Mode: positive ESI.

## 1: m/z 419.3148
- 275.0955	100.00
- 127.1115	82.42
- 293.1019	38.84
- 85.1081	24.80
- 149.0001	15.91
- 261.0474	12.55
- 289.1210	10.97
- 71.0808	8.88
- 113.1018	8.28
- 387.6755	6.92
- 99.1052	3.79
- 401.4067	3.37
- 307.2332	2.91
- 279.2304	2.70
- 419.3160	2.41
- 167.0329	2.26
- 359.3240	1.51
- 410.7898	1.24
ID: Tentative composition C26H43O4+. This scan alone may not settle the call. Some main peaks are unassigned, so the spectrum may be mixed. tR 13.5 min.

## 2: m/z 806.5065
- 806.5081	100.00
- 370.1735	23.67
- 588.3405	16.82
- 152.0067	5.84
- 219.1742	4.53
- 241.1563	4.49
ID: Tentatively CC(C)Cc1cc(Cn2c(=O)n(Cc3cc(CC(C)C)c(O)c(C(C)(C)C)c3)c(=O)n(Cc3cc(CC(C)C)c(O)c(C(C)(C)C)c3)c2=O)cc(C(C)(C)C)c1O or a related isomer (C48H69N3O6, [M+Na]+). Class: Benzene and substituted derivatives. Confidence 0.51. tR 14.6 min.
Chance of each structure for C48H69N3O6 [M+Na]+: Irganox 3114, CC(C)(C)c1cc(Cn2c(=O)n(Cc3cc(C(C)(C)C)c(O)c(C(C)(C)C)c3)c(=O)n(Cc3cc(C(C)(C)C)c(O)c(C(C)(C)C)c3)c2=O)cc(C(C)(C)C)c1O, p=30%; CC(C)Cc1cc(Cn2c(=O)n(Cc3cc(CC(C)C)c(O)c(C(C)(C)C)c3)c(=O)n(Cc3cc(CC(C)C)c(O)c(C(C)(C)C)c3)c2=O)cc(C(C)(C)C)c1O, p=3%; other, p=67%
Assigned peaks: 152.0067 C3H3N3NaO3+; 219.1742 C15H23O+; 241.1563 C15H22NaO+; 370.1735 C18H25N3NaO4+; 588.3405 C33H47N3NaO5+; 806.5081 C48H69N3NaO6+ (precursor)

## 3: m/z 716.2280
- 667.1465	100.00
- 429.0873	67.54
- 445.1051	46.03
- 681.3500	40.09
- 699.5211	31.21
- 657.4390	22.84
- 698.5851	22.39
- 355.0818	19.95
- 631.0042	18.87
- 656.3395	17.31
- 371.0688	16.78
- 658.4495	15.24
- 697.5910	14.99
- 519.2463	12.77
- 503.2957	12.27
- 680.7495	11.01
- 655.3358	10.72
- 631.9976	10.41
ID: Likely siloxane background ion. This scan alone may not settle the call. Confidence 0.93. tR 15.4 min.

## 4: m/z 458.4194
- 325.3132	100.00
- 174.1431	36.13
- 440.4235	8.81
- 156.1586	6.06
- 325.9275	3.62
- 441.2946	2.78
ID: Tentative composition C27H56NO4+. This scan alone may not settle the call. tR 15.0 min.

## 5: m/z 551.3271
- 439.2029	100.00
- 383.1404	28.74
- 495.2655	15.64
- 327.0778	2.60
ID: [M+H]+ of C34H47O4P; best candidate, uncertain: bis(2,4-ditert-butylphenyl) phenyl phosphate, CC(C)(C)c1ccc(OP(=O)(Oc2ccccc2)Oc2ccc(C(C)(C)C)cc2C(C)(C)C)c(C(C)(C)C)c1. Class: Organic phosphoric acids and derivatives. Confidence 0.55. tR 15.3 min.
Chance of each structure for C34H47O4P [M+H]+: bis(2,4-ditert-butylphenyl) phenyl phosphate, CC(C)(C)c1ccc(OP(=O)(Oc2ccccc2)Oc2ccc(C(C)(C)C)cc2C(C)(C)C)c(C(C)(C)C)c1, p=55%; other, p=45%
Assigned peaks: 383.1404 C22H24O4P+; 439.2029 C26H32O4P+; 495.2655 C30H40O4P+

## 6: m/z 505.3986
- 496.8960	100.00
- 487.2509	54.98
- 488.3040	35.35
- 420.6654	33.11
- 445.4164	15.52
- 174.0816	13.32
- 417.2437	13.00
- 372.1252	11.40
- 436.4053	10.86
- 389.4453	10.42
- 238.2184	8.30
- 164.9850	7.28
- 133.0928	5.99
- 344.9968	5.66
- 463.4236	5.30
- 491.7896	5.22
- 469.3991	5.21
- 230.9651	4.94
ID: Tentative composition C30H53N2O4+. This scan alone may not settle the call. Some main peaks are unassigned, so the spectrum may be mixed. tR 15.4 min.

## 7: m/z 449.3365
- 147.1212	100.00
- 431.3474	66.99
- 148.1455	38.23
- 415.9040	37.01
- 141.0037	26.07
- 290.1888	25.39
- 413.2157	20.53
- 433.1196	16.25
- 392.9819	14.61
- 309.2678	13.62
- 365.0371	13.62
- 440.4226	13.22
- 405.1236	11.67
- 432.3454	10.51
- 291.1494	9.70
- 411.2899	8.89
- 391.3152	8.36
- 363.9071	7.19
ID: Tentative composition C26H45N2O4+. This scan alone may not settle the call. Some main peaks are unassigned, so the spectrum may be mixed. tR 13.6 min.

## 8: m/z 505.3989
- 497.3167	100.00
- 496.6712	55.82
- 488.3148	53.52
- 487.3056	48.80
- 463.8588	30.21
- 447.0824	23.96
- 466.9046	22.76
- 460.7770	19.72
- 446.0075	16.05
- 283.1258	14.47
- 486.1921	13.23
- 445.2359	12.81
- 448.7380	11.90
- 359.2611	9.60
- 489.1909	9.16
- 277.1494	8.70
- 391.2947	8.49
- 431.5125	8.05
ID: Tentative composition C30H53N2O4+. This scan alone may not settle the call. Some main peaks are unassigned, so the spectrum may be mixed. tR 15.1 min.

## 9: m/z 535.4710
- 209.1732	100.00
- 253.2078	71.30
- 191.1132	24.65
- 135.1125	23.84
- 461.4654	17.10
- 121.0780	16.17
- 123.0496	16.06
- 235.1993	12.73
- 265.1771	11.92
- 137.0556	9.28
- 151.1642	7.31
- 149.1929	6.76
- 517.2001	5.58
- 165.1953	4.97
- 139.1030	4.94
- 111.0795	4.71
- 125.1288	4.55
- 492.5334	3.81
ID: The ion is C34H63O4+. This scan alone may not settle the call. tR 13.7 min.

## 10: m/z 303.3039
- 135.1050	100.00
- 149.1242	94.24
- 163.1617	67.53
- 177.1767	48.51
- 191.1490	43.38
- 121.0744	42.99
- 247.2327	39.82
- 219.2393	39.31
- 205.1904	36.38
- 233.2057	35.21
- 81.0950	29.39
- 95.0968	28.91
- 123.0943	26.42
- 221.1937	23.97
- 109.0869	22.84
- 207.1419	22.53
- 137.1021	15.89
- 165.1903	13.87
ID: The ion is C22H39+. This scan alone may not settle the call. Some main peaks are unassigned, so the spectrum may be mixed. tR 14.0 min.

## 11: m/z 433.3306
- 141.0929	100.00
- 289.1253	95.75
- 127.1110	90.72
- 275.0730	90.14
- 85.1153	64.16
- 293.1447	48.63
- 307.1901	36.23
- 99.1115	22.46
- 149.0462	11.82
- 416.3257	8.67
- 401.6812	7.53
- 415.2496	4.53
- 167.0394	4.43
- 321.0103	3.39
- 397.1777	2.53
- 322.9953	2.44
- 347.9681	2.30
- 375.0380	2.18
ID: Tentative composition C27H45O4+. Some main peaks are unassigned, so the spectrum may be mixed. tR 14.2 min.

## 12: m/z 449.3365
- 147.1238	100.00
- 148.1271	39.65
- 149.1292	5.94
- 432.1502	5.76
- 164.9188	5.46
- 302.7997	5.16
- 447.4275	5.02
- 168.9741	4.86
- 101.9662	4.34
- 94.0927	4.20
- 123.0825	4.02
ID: Tentative composition C26H45N2O4+. This scan alone may not settle the call. Some main peaks are unassigned, so the spectrum may be mixed. tR 13.6 min.

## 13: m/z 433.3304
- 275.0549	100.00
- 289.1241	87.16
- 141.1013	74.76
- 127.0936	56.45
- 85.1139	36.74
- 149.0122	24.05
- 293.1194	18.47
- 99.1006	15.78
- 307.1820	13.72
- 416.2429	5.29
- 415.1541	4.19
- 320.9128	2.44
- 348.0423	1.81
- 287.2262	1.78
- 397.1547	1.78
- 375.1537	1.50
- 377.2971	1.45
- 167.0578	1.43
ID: Tentative composition C27H45O4+. This scan alone may not settle the call. Some main peaks are unassigned, so the spectrum may be mixed. tR 14.9 min.

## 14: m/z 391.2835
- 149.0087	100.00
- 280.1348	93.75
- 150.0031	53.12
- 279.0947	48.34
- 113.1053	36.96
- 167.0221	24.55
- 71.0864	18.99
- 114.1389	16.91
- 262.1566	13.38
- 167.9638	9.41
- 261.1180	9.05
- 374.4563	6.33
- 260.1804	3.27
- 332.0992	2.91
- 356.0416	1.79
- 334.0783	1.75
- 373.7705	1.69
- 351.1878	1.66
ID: Tentative composition C24H39O4+. Some main peaks are unassigned, so the spectrum may be mixed. tR 15.3 min.

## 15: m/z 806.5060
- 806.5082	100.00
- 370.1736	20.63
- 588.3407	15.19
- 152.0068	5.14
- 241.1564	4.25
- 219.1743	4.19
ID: Tentatively CC(C)Cc1cc(Cn2c(=O)n(Cc3cc(CC(C)C)c(O)c(C(C)(C)C)c3)c(=O)n(Cc3cc(CC(C)C)c(O)c(C(C)(C)C)c3)c2=O)cc(C(C)(C)C)c1O or a related isomer (C48H69N3O6, [M+Na]+). Confidence 0.51. tR 14.4 min.
Chance of each structure for C48H69N3O6 [M+Na]+: Irganox 3114, CC(C)(C)c1cc(Cn2c(=O)n(Cc3cc(C(C)(C)C)c(O)c(C(C)(C)C)c3)c(=O)n(Cc3cc(C(C)(C)C)c(O)c(C(C)(C)C)c3)c2=O)cc(C(C)(C)C)c1O, p=30%; CC(C)Cc1cc(Cn2c(=O)n(Cc3cc(CC(C)C)c(O)c(C(C)(C)C)c3)c(=O)n(Cc3cc(CC(C)C)c(O)c(C(C)(C)C)c3)c2=O)cc(C(C)(C)C)c1O, p=3%; other, p=67%
Assigned peaks: 152.0068 C3H3N3NaO3+; 219.1743 C15H23O+; 241.1564 C15H22NaO+; 370.1736 C18H25N3NaO4+; 588.3407 C33H47N3NaO5+; 806.5082 C48H69N3NaO6+ (precursor)

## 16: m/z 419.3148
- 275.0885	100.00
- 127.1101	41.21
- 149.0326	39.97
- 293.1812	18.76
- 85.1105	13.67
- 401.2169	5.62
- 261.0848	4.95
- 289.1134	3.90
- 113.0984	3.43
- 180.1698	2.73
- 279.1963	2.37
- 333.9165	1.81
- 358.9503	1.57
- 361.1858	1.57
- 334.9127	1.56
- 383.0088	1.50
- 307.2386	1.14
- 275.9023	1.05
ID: The ion is C26H43O4+. This scan alone may not settle the call. Some main peaks are unassigned, so the spectrum may be mixed. tR 14.3 min.

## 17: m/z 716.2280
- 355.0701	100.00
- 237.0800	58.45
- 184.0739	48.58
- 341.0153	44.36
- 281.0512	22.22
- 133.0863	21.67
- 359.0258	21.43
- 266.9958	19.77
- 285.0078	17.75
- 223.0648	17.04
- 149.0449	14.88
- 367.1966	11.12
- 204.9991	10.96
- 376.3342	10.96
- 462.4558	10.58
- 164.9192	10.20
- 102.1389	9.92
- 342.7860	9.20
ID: Low-mass fragments fit 149.0449 C5H9O5+, 133.0863 C6H13O3+. Possible markers: 133.0863 (polyethylene glycol unit). tR 15.4 min.

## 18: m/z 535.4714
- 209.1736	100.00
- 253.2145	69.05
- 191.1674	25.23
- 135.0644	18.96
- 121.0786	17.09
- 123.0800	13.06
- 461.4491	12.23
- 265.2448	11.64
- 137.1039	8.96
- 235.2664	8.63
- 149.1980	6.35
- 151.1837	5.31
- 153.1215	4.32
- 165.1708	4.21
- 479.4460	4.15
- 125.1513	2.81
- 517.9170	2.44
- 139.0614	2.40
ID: The ion is C34H63O4+. This scan alone may not settle the call. tR 13.9 min.

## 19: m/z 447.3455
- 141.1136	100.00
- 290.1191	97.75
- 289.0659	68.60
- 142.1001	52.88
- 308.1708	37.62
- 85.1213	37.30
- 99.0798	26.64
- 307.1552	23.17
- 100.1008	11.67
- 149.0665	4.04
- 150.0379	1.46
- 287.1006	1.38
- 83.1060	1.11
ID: Tentative composition C28H47O4+. This scan alone may not settle the call. Some main peaks are unassigned, so the spectrum may be mixed. tR 15.4 min.

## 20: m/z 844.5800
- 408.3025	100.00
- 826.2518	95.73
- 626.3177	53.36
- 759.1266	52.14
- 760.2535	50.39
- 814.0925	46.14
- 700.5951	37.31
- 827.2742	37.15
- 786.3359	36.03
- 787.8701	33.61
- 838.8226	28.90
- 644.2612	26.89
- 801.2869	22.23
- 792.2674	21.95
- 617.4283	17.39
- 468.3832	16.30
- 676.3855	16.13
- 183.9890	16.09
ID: Tentative composition C49H83NO8P+. This scan alone may not settle the call. tR 14.6 min.

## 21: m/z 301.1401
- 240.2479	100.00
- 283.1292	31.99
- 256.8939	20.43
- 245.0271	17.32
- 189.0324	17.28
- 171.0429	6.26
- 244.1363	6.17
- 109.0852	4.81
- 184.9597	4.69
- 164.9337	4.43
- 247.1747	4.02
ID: Tentative composition C16H22NaO4+. Another ion of the same compound would help confirm this. tR 14.0 min.

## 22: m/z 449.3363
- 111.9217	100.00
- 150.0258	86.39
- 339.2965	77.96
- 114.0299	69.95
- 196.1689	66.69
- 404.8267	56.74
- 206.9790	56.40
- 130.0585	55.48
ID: Tentative composition C26H45N2O4+. This scan alone may not settle the call. tR 13.8 min.

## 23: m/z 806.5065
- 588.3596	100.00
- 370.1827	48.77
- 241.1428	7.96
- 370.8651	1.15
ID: C48H69N3NaO6+; most likely C48H69N3O6 as [M+Na]+. No structure assigned. This scan alone may not settle the call. Confidence 0.75. tR 14.6 min.
Chance of each structure for C48H69N3O6 [M+Na]+: Irganox 3114, CC(C)(C)c1cc(Cn2c(=O)n(Cc3cc(C(C)(C)C)c(O)c(C(C)(C)C)c3)c(=O)n(Cc3cc(C(C)(C)C)c(O)c(C(C)(C)C)c3)c2=O)cc(C(C)(C)C)c1O, p=30%; other, p=70%
Assigned peaks: 588.3596 C39H49NaO3+•

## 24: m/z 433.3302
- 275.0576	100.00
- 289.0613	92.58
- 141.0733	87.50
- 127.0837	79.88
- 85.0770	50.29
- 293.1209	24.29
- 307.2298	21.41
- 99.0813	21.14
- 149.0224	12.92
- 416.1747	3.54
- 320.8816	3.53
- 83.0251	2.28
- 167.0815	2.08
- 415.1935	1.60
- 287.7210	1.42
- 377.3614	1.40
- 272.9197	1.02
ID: Tentative composition C27H45O4+. This scan alone may not settle the call. Some main peaks are unassigned, so the spectrum may be mixed. tR 14.5 min.

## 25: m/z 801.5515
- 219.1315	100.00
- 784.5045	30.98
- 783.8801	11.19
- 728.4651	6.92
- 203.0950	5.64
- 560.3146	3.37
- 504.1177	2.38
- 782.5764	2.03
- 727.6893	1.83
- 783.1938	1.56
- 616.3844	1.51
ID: Tentative composition C48H73N4O6+. Another ion of the same compound would help confirm this. Some main peaks are unassigned, so the spectrum may be mixed. tR 14.6 min.

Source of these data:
Sample origin: Homo sapiens
Acquired on: LTQ Velos ETD
Method: lipidomics LC-MS/MS positive mode
Material: cerebrospinal fluid
Clinical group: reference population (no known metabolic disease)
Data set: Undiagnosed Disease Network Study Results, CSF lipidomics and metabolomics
